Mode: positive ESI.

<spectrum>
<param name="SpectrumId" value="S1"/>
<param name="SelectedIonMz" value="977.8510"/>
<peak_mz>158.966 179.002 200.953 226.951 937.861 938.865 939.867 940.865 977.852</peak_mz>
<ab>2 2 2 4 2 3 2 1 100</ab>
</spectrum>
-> Reads as siloxane background ion. This scan alone may not settle the call. Estimated probability 0.93. Eluted at 852 s.

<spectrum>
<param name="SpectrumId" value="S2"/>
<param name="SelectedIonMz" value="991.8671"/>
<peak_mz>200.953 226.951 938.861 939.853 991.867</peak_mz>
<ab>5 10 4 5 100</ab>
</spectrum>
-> Reads as siloxane background ion. This scan alone may not settle the call. Estimated probability 0.93. Eluted at 820 s.

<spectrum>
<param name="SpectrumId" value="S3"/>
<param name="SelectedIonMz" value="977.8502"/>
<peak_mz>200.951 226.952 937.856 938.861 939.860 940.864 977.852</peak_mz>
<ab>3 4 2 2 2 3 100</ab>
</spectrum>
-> Reads as siloxane background ion. This scan alone may not settle the call. Estimated probability 0.93. Eluted at 805 s.

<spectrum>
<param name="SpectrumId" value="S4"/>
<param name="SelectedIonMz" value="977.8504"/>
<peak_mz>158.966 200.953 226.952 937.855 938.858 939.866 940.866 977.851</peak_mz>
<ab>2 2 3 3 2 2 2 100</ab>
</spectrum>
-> Reads as siloxane background ion. This scan alone may not settle the call. Estimated probability 0.93. Eluted at 833 s.

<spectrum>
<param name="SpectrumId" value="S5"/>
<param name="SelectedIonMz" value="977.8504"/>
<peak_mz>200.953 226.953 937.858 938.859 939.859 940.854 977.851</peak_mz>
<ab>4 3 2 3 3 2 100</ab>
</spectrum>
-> Reads as siloxane background ion. This scan alone may not settle the call. Estimated probability 0.93. Eluted at 843 s.

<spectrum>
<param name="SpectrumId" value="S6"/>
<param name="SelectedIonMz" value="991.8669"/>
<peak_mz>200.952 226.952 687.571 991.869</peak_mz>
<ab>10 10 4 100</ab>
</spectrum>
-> Reads as siloxane background ion. This scan alone may not settle the call. Estimated probability 0.93. Eluted at 849 s.

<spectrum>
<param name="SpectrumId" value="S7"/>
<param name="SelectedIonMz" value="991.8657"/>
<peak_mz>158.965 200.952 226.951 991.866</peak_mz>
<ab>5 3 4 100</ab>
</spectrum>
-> Reads as siloxane background ion. This scan alone may not settle the call. Estimated probability 0.93. Eluted at 824 s.

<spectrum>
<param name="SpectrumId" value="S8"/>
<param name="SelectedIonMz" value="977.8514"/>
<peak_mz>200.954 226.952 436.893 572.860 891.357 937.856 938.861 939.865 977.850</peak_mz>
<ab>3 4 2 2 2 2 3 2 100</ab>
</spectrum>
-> Reads as siloxane background ion. This scan alone may not settle the call. Estimated probability 0.93. Eluted at 839 s.

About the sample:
Species: Streptomyces
Instrument: Bruker maXis ESI Quadrupole TOF
Extract: methanol, solid phase extraction
Medium: YPM agar
Material: agar culture extract
Repository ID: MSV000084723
